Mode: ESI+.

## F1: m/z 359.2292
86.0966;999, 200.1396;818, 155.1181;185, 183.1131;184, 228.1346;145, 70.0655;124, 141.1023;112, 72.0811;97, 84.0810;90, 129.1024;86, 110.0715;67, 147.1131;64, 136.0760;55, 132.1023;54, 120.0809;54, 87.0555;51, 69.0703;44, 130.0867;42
[M+H]+ of C16H30N4O5; a weak lead is Asn-Leu-Ile, CCC(C)C(NC(=O)C(CC(C)C)NC(=O)C(N)CC(N)=O)C(=O)O or something close to it. Likely class: Polypeptides. RT = 2.6 min.
Peaks: 69.0703: C5H9+; 70.0655: C4H8N+; 72.0811: C4H10N+; 84.0810: C5H10N+; 86.0966: C5H12N+; 87.0555: C3H7N2O+; 110.0715: C5H8N3+; 120.0809: C8H10N+; 129.1024: C6H13N2O+; 130.0867: C6H12NO2+; 132.1023: C6H14NO2+; 136.0760: C8H10NO+; 141.1023: C7H13N2O+; 147.1131: C6H15N2O2+; 155.1181: C8H15N2O+; 183.1131: C9H15N2O2+; 200.1396: C9H18N3O2+; 228.1346: C10H18N3O3+

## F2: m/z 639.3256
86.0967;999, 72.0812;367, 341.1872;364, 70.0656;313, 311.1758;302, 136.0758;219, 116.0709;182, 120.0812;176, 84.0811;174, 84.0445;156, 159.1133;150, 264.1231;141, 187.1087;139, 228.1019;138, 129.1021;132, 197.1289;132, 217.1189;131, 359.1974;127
Ion C30H47N4O11+, likely [M+H]+ of C30H46N4O11; structure open. A better scan would help confirm this. RT = 2.7 min.
Peaks: 70.0656: C4H8N+; 72.0812: C4H10N+; 84.0445: C4H6NO+; 84.0811: C5H10N+; 86.0967: C5H12N+; 116.0709: C5H10NO2+; 120.0812: C8H10N+; 129.1021: C6H13N2O+; 136.0758: C8H10NO+; 159.1133: C7H15N2O2+; 187.1087: C8H15N2O3+; 197.1289: C10H17N2O2+; 217.1189: C9H17N2O4+; 228.1019: C14H14NO2+; 264.1231: C14H18NO4+; 311.1758: C19H23N2O2+; 341.1872: C20H25N2O3+; 359.1974: C20H27N2O4+

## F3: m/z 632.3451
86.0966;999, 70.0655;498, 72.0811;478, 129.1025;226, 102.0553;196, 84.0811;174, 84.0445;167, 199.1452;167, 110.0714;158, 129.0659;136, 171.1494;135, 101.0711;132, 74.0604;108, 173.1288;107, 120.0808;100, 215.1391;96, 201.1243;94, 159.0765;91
Ranked ion formulas (unconfirmed): C35H46N5O6+ (100% of fragment height). Low-mass fragments fit 173.1288 C8H17N2O2+, 171.1494 C9H19N2O+, 159.0765 C6H11N2O3+, 129.1025 C6H13N2O+, 129.0659 C5H9N2O2+, 120.0808 C8H10N+, 110.0714 C5H8N3+, 102.0553 C4H8NO2+, 101.0711 C4H9N2O+, 86.0966 C5H12N+, 84.0811 C5H10N+, 84.0445 C4H6NO+, 74.0604 C3H8NO+, 72.0811 C4H10N+, 70.0655 C4H8N+. Often a marker: 110.0714 (histidine immonium), 86.0966 (leucine or isoleucine immonium), 84.0811 (lysine or pipecolate immonium); isomers are possible. RT = 2.7 min

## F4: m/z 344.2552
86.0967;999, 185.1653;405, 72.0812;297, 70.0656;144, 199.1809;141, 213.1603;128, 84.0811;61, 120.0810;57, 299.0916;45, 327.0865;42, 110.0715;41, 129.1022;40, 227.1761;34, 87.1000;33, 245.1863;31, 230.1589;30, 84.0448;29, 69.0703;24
[M+H]+ of C17H33N3O4; a weak lead is Val-Leu-Ile, CCC(C)C(NC(=O)C(CC(C)C)NC(=O)C(N)C(C)C)C(=O)O or something close to it. Likely class: Polypeptides. RT = 2.8 min.
Chance of each structure for C17H33N3O4 [M+H]+: Val-Ile-Ile, CCC(C)C(NC(=O)C(NC(=O)C(N)C(C)C)C(C)CC)C(=O)O 0.06; Val-Ile-Leu, CCC(C)C(NC(=O)C(N)C(C)C)C(=O)NC(CC(C)C)C(=O)O 0.04; Val-Leu-Ile, CCC(C)C(NC(=O)C(CC(C)C)NC(=O)C(N)C(C)C)C(=O)O 0.03; none of these 0.87
Peaks: 70.0656: C4H8N+; 72.0812: C4H10N+; 84.0811: C5H10N+; 86.0967: C5H12N+; 110.0715: C5H8N3+; 120.0810: C8H10N+; 129.1022: C6H13N2O+; 185.1653: C10H21N2O+; 199.1809: C11H23N2O+; 213.1603: C11H21N2O2+

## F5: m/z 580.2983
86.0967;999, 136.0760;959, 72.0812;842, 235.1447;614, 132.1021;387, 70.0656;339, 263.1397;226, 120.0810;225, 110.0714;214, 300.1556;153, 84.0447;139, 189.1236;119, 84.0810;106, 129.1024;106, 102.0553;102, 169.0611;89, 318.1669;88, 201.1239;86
Low-mass fragments fit 169.0611 C7H9N2O3+, 136.0760 C8H10NO+, 132.1021 C6H14NO2+, 129.1024 C6H13N2O+, 120.0810 C8H10N+, 110.0714 C5H8N3+, 102.0553 C4H8NO2+, 86.0967 C5H12N+, 84.0810 C5H10N+, 84.0447 C4H6NO+, 72.0812 C4H10N+, 70.0656 C4H8N+. Often a marker: 136.0760 (tyrosine immonium), 120.0810 (phenylalanine immonium), 110.0714 (histidine immonium); isomers are possible. RT = 2.7 min

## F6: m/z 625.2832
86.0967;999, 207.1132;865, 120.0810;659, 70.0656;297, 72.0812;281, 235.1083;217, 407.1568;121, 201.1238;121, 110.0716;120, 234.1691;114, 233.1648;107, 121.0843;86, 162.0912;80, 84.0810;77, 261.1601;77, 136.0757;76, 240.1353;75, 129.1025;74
Tentative composition C27H41N6O11+. RT = 2.7 min.
Peaks: 70.0656: C4H8N+; 72.0812: C4H10N+; 84.0810: C5H10N+; 86.0967: C5H12N+; 110.0716: C5H8N3+; 120.0810: C8H10N+; 129.1025: C6H13N2O+; 136.0757: C8H10NO+; 162.0912: C10H12NO+; 201.1238: C9H17N2O3+; 207.1132: C11H15N2O2+; 233.1648: C14H21N2O+; 235.1083: C12H15N2O3+; 240.1353: C11H18N3O3+; 261.1601: C15H21N2O2+

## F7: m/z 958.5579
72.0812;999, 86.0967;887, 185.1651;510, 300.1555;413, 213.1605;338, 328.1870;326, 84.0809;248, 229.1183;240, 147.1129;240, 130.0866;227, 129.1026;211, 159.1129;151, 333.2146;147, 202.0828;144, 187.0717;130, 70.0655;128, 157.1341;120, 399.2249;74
Ion C42H76N11O14+, likely [M+H]+ of C42H75N11O14; structure open. Likely class: Carboxylic acids and derivatives. RT = 2.8 min.
Peaks: 70.0655: C4H8N+; 72.0812: C4H10N+; 84.0809: C5H10N+; 86.0967: C5H12N+; 129.1026: C6H13N2O+; 130.0866: C6H12NO2+; 147.1129: C6H15N2O2+; 157.1341: C8H17N2O+; 159.1129: C7H15N2O2+; 185.1651: C10H21N2O+; 187.0717: C7H11N2O4+; 202.0828: C7H12N3O4+; 213.1605: C11H21N2O2+; 229.1183: C10H17N2O4+; 300.1555: C13H22N3O5+; 328.1870: C15H26N3O5+

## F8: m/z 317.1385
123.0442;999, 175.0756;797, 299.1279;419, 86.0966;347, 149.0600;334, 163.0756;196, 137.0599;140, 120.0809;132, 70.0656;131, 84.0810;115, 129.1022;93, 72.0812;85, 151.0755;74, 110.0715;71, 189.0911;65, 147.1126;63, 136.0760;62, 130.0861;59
Ranked ion formulas (unconfirmed): C12H22N4O4P+ (97% of fragment height). Losses from the precursor: H2O to 299.1279. Low-mass fragments fit 147.1126 C6H15N2O2+, 136.0760 C8H10NO+, 129.1022 C6H13N2O+, 123.0442 C7H7O2+, 120.0809 C8H10N+, 110.0715 C5H8N3+, 86.0966 C5H12N+, 84.0810 C5H10N+, 72.0812 C4H10N+, 70.0656 C4H8N+. Often a marker: 86.0966 (leucine or isoleucine immonium); isomers are possible. RT = 2.5 min

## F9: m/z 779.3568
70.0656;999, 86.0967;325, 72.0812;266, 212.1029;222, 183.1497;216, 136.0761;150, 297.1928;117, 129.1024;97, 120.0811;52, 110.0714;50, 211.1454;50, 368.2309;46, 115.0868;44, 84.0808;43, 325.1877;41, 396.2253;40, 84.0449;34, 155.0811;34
Tentative composition C34H51N8O13+. RT = 2.7 min.
Peaks: 70.0656: C4H8N+; 72.0812: C4H10N+; 84.0808: C5H10N+; 86.0967: C5H12N+; 110.0714: C5H8N3+; 115.0868: C5H11N2O+; 120.0811: C8H10N+; 129.1024: C6H13N2O+; 136.0761: C8H10NO+; 183.1497: C10H19N2O+; 211.1454: C11H19N2O2+; 212.1029: C9H14N3O3+; 297.1928: C14H25N4O3+; 368.2309: C17H30N5O4+; 396.2253: C18H30N5O5+

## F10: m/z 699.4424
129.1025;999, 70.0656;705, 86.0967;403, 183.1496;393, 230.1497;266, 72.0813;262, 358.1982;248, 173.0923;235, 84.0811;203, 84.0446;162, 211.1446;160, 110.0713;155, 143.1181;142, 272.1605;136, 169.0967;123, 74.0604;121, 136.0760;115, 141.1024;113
Low-mass fragments fit 173.0923 C7H13N2O3+, 143.1181 C7H15N2O+, 141.1024 C7H13N2O+, 136.0760 C8H10NO+, 129.1025 C6H13N2O+, 110.0713 C5H8N3+, 86.0967 C5H12N+, 84.0811 C5H10N+, 84.0446 C4H6NO+, 74.0604 C3H8NO+, 72.0813 C4H10N+, 70.0656 C4H8N+. Often a marker: 110.0713 (histidine immonium), 86.0967 (leucine or isoleucine immonium), 84.0811 (lysine or pipecolate immonium); isomers are possible. RT = 2.5 min

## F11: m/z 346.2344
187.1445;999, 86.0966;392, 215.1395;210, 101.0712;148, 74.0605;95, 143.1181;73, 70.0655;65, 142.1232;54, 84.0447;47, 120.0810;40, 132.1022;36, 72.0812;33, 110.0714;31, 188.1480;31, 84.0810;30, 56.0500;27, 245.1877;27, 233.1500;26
[M+H]+ of C16H31N3O5; a weak lead is Thr-Leu-Ile, CCC(C)C(NC(=O)C(CC(C)C)NC(=O)C(N)C(C)O)C(=O)O or something close to it. RT = 2.7 min.
Chance of each structure for C16H31N3O5 [M+H]+: Thr-Ile-Ile, CCC(C)C(NC(=O)C(NC(=O)C(N)C(C)O)C(C)CC)C(=O)O 0.13; Thr-Ile-Leu, CCC(C)C(NC(=O)C(N)C(C)O)C(=O)NC(CC(C)C)C(=O)O 0.07; Thr-Leu-Ile, CCC(C)C(NC(=O)C(CC(C)C)NC(=O)C(N)C(C)O)C(=O)O 0.05; none of these 0.75
Peaks: 70.0655: C4H8N+; 74.0605: C3H8NO+; 84.0447: C4H6NO+; 86.0966: C5H12N+; 101.0712: C4H9N2O+; 120.0810: C8H10N+; 142.1232: C8H16NO+; 143.1181: C7H15N2O+; 187.1445: C9H19N2O2+; 215.1395: C10H19N2O3+

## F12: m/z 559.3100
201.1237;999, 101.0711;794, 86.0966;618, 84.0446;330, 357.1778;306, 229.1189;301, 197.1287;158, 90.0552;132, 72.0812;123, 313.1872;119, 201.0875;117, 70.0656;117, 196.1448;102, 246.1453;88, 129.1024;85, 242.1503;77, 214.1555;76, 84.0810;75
Ion C24H43N6O9+, likely [M+H]+ of C24H42N6O9; structure open. RT = 2.7 min.
Chance of each structure for C24H42N6O9 [M+H]+: CC(C)CC(NC(=O)C(N)CC(=O)O)C(=O)NC(CCC(N)=O)C(=O)NC(CC(C)C)C(=O)NC(C)C(=O)O (in silico) 0.10; none of these 0.90
Peaks: 70.0656: C4H8N+; 72.0812: C4H10N+; 84.0446: C4H6NO+; 84.0810: C5H10N+; 86.0966: C5H12N+; 90.0552: C3H8NO2+; 101.0711: C4H9N2O+; 129.1024: C6H13N2O+; 196.1448: C10H18N3O+; 197.1287: C10H17N2O2+; 201.0875: C8H13N2O4+; 201.1237: C9H17N2O3+; 214.1555: C10H20N3O2+; 229.1189: C10H17N2O4+; 242.1503: C11H20N3O3+; 246.1453: C10H20N3O4+; 357.1778: C15H25N4O6+

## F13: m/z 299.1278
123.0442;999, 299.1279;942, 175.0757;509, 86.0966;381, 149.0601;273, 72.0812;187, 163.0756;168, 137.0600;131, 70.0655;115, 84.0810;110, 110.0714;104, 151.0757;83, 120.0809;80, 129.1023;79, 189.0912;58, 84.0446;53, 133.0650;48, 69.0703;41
Ranked ion formulas (unconfirmed): C13H20ClN4O2+ (100% of fragment height). Low-mass fragments fit 129.1023 C6H13N2O+, 123.0442 C7H7O2+, 120.0809 C8H10N+, 110.0714 C5H8N3+, 86.0966 C5H12N+, 84.0810 C5H10N+, 84.0446 C4H6NO+, 72.0812 C4H10N+, 70.0655 C4H8N+. Often a marker: 86.0966 (leucine or isoleucine immonium); isomers are possible. RT = 2.5 min

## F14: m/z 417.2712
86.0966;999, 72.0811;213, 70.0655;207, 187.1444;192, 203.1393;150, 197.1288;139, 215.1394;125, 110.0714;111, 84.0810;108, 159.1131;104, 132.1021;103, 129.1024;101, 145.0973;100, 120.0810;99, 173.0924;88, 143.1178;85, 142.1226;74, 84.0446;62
Ion C19H37N4O6+, likely [M+H]+ of C19H36N4O6; structure open. Likely class: Polypeptides. RT = 2.6 min.
Peaks: 70.0655: C4H8N+; 72.0811: C4H10N+; 84.0446: C4H6NO+; 84.0810: C5H10N+; 86.0966: C5H12N+; 110.0714: C5H8N3+; 120.0810: C8H10N+; 129.1024: C6H13N2O+; 132.1021: C6H14NO2+; 142.1226: C8H16NO+; 143.1178: C7H15N2O+; 145.0973: C6H13N2O2+; 159.1131: C7H15N2O2+; 173.0924: C7H13N2O3+; 187.1444: C9H19N2O2+; 197.1288: C10H17N2O2+; 203.1393: C9H19N2O3+; 215.1394: C10H19N2O3+

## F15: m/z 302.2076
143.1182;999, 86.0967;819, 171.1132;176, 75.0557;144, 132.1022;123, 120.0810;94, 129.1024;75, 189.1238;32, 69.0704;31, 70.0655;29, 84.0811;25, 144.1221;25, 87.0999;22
[M+H]+ of C14H27N3O4; a weak lead is Gly-Leu-Ile, CCC(C)C(NC(=O)C(CC(C)C)NC(=O)CN)C(=O)O or something close to it. RT = 2.6 min.
Chance of each structure for C14H27N3O4 [M+H]+: Gly-Ile-Ile, CCC(C)C(NC(=O)C(NC(=O)CN)C(C)CC)C(=O)O 0.17; Gly-Leu-Ile, CCC(C)C(NC(=O)C(CC(C)C)NC(=O)CN)C(=O)O 0.05; Gly-Ile-Leu, CCC(C)C(NC(=O)CN)C(=O)NC(CC(C)C)C(=O)O 0.04; none of these 0.74
Peaks: 75.0557: C2H7N2O+; 86.0967: C5H12N+; 120.0810: C8H10N+; 129.1024: C6H13N2O+; 132.1022: C6H14NO2+; 143.1182: C7H15N2O+; 171.1132: C8H15N2O2+

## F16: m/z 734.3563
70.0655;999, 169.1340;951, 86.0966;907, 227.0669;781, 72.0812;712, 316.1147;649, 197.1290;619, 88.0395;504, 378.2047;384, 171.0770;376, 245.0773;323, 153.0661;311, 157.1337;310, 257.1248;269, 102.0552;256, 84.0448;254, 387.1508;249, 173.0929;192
Tentative composition C30H52N7O14+. A better scan would help confirm this. RT = 2.5 min.
Peaks: 70.0655: C4H8N+; 72.0812: C4H10N+; 84.0448: C4H6NO+; 86.0966: C5H12N+; 88.0395: C3H6NO2+; 102.0552: C4H8NO2+; 153.0661: C7H9N2O2+; 157.1337: C8H17N2O+; 169.1340: C9H17N2O+; 171.0770: C7H11N2O3+; 173.0929: C7H13N2O3+; 197.1290: C10H17N2O2+; 227.0669: C9H11N2O5+; 245.0773: C9H13N2O6+; 257.1248: C10H17N4O4+; 378.2047: C20H24N7O+

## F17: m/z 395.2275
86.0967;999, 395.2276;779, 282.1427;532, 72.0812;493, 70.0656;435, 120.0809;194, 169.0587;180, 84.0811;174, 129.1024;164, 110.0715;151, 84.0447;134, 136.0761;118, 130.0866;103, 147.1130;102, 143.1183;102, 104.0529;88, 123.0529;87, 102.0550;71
Tentative composition C17H32N4NaO5+. RT = 2.6 min.
Peaks: 70.0656: C4H8N+; 72.0812: C4H10N+; 84.0447: C4H6NO+; 84.0811: C5H10N+; 86.0967: C5H12N+; 102.0550: C4H8NO2+; 110.0715: C5H8N3+; 120.0809: C8H10N+; 123.0529: C4H8N2NaO+; 129.1024: C6H13N2O+; 130.0866: C6H12NO2+; 136.0761: C8H10NO+; 143.1183: C7H15N2O+; 147.1130: C6H15N2O2+; 169.0587: C5H10N2NaO3+; 282.1427: C11H21N3NaO4+; 395.2276: C17H32N4NaO5+ precursor

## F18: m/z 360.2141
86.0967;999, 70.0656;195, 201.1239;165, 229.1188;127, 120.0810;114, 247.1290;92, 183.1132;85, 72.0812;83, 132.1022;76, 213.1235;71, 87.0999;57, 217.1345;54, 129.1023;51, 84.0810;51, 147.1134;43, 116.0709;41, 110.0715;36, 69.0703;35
[M+H]+ of C16H29N3O6; a weak lead is Leu-Asp-Ile, CCC(C)C(NC(=O)C(CC(=O)O)NC(=O)C(N)CC(C)C)C(=O)O or something close to it. RT = 2.6 min.
Chance of each structure for C16H29N3O6 [M+H]+: Ile-Asp-Ile, CCC(C)C(N)C(=O)NC(CC(=O)O)C(=O)NC(C(=O)O)C(C)CC 0.13; Leu-Asp-Ile, CCC(C)C(NC(=O)C(CC(=O)O)NC(=O)C(N)CC(C)C)C(=O)O 0.08; Ile-Asp-Leu, CCC(C)C(N)C(=O)NC(CC(=O)O)C(=O)NC(CC(C)C)C(=O)O 0.06; Leu-Asp-Leu, CC(C)CC(N)C(=O)NC(CC(=O)O)C(=O)NC(CC(C)C)C(=O)O 0.06; none of these 0.67
Peaks: 70.0656: C4H8N+; 72.0812: C4H10N+; 84.0810: C5H10N+; 86.0967: C5H12N+; 116.0709: C5H10NO2+; 120.0810: C8H10N+; 129.1023: C6H13N2O+; 132.1022: C6H14NO2+; 147.1134: C6H15N2O2+; 183.1132: C9H15N2O2+; 201.1239: C9H17N2O3+; 213.1235: C10H17N2O3+; 217.1345: C13H17N2O+; 229.1188: C10H17N2O4+; 247.1290: C10H19N2O5+

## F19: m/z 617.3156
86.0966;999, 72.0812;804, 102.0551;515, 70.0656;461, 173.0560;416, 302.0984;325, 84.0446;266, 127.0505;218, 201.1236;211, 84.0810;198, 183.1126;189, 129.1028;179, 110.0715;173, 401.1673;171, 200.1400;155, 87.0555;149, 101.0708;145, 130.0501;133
Tentative composition C26H45N6O11+. This ion alone may not settle the call. RT = 2.5 min.
Peaks: 70.0656: C4H8N+; 72.0812: C4H10N+; 84.0446: C4H6NO+; 84.0810: C5H10N+; 86.0966: C5H12N+; 87.0555: C3H7N2O+; 101.0708: C4H9N2O+; 102.0551: C4H8NO2+; 110.0715: C5H8N3+; 127.0505: C5H7N2O2+; 129.1028: C6H13N2O+; 130.0501: C5H8NO3+; 173.0560: C6H9N2O4+; 183.1126: C9H15N2O2+; 200.1400: C9H18N3O2+; 201.1236: C9H17N2O3+; 302.0984: C11H16N3O7+; 401.1673: C16H25N4O8+

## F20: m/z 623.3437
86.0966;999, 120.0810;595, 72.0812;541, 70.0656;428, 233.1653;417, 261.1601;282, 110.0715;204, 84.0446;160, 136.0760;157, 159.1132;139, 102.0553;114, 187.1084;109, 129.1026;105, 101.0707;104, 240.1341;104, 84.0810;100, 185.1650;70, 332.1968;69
Ranked ion formulas (unconfirmed): C34H47N4O7+ (100% of fragment height). Low-mass fragments fit 159.1132 C7H15N2O2+, 136.0760 C8H10NO+, 129.1026 C6H13N2O+, 120.0810 C8H10N+, 110.0715 C5H8N3+, 102.0553 C4H8NO2+, 101.0707 C4H9N2O+, 86.0966 C5H12N+, 84.0810 C5H10N+, 84.0446 C4H6NO+, 72.0812 C4H10N+, 70.0656 C4H8N+. Often a marker: 136.0760 (tyrosine immonium), 120.0810 (phenylalanine immonium), 110.0715 (histidine immonium); isomers are possible. RT = 2.7 min

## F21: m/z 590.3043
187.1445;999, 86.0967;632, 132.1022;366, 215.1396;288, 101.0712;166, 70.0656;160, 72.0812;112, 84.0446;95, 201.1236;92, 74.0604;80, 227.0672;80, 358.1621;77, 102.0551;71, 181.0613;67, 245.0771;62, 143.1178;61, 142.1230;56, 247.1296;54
Low-mass fragments fit 143.1178 C7H15N2O+, 142.1230 C8H16NO+, 132.1022 C6H14NO2+, 102.0551 C4H8NO2+, 101.0712 C4H9N2O+, 86.0967 C5H12N+, 84.0446 C4H6NO+, 74.0604 C3H8NO+, 72.0812 C4H10N+, 70.0656 C4H8N+. Often a marker: 86.0967 (leucine or isoleucine immonium), 70.0656 (proline immonium); isomers are possible. RT = 2.7 min

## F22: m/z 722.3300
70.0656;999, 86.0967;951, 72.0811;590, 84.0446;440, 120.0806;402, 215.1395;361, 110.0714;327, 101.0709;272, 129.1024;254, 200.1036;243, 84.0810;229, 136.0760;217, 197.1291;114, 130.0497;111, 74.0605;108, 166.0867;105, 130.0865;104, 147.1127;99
Tentative composition C30H49N7NaO12+. This ion alone may not settle the call. RT = 2.8 min.
Peaks: 70.0656: C4H8N+; 72.0811: C4H10N+; 74.0605: C3H8NO+; 84.0446: C4H6NO+; 84.0810: C5H10N+; 86.0967: C5H12N+; 101.0709: C4H9N2O+; 110.0714: C5H8N3+; 120.0806: C8H10N+; 129.1024: C6H13N2O+; 130.0497: C5H8NO3+; 130.0865: C6H12NO2+; 136.0760: C8H10NO+; 147.1127: C6H15N2O2+; 166.0867: C9H12NO2+; 197.1291: C10H17N2O2+; 200.1036: C8H14N3O3+; 215.1395: C10H19N2O3+

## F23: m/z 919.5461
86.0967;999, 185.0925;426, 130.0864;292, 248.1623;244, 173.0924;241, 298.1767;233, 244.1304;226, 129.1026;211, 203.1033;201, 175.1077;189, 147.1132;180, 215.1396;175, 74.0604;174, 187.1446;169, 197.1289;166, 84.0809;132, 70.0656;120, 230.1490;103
Low-mass fragments fit 173.0924 C7H13N2O3+, 147.1132 C6H15N2O2+, 130.0864 C6H12NO2+, 129.1026 C6H13N2O+, 86.0967 C5H12N+, 84.0809 C5H10N+, 74.0604 C3H8NO+, 70.0656 C4H8N+. Often a marker: 86.0967 (leucine or isoleucine immonium); isomers are possible. RT = 2.6 min

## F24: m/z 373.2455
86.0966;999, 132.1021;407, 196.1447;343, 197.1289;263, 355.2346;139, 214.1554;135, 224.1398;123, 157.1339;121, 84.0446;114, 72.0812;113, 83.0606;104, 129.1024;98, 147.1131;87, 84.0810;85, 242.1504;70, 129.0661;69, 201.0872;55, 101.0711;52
[M+H]+ of C17H32N4O5; a weak lead is Gln-Leu-Ile, CCC(C)C(NC(=O)C(CC(C)C)NC(=O)C(N)CCC(N)=O)C(=O)O or something close to it. Likely class: Carboxylic acids and derivatives. RT = 2.6 min.
Peaks: 72.0812: C4H10N+; 83.0606: C4H7N2+; 84.0446: C4H6NO+; 84.0810: C5H10N+; 86.0966: C5H12N+; 101.0711: C4H9N2O+; 129.0661: C5H9N2O2+; 129.1024: C6H13N2O+; 132.1021: C6H14NO2+; 147.1131: C6H15N2O2+; 157.1339: C8H17N2O+; 196.1447: C10H18N3O+; 197.1289: C10H17N2O2+; 201.0872: C8H13N2O4+; 214.1554: C10H20N3O2+; 224.1398: C11H18N3O2+; 242.1504: C11H20N3O3+; 355.2346: C17H31N4O4+ loss of H2O

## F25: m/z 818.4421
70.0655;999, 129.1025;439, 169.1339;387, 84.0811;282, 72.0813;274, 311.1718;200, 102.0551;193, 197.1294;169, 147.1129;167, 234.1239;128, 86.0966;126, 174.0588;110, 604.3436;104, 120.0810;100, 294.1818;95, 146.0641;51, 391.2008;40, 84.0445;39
[M+H]+ of C38H59N9O11; a weak lead is CC(C)C(N)C(=O)NC(CC(=O)O)C(=O)N1CCCC1C(=O)NC(C(=O)NC(CC(N)=O)C(=O)NC(Cc1ccccc1)C(=O)NC(CCCCN)C(=O)O)C(C)C or something close to it. RT = 2.5 min.
Chance of each structure for C38H59N9O11 [M+H]+: CC(C)C(N)C(=O)NC(CC(=O)O)C(=O)N1CCCC1C(=O)NC(C(=O)NC(CC(N)=O)C(=O)NC(Cc1ccccc1)C(=O)NC(CCCCN)C(=O)O)C(C)C 0.60; none of these 0.40
Peaks: 70.0655: C4H8N+; 72.0813: C4H10N+; 84.0811: C5H10N+; 86.0966: C5H12N+; 102.0551: C4H8NO2+; 120.0810: C8H10N+; 129.1025: C6H13N2O+; 147.1129: C6H15N2O2+; 169.1339: C9H17N2O+; 197.1294: C10H17N2O2+; 234.1239: C12H16N3O2+; 294.1818: C15H24N3O3+

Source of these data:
Source: Mus musculus
Acquired on: Q Exactive
Run details: material: caecum; extract: methanol-water (1:1); method: reverse phase C18, positive ESI, Q Exactive
Project: ABX 3D Mouse Plates 1-16
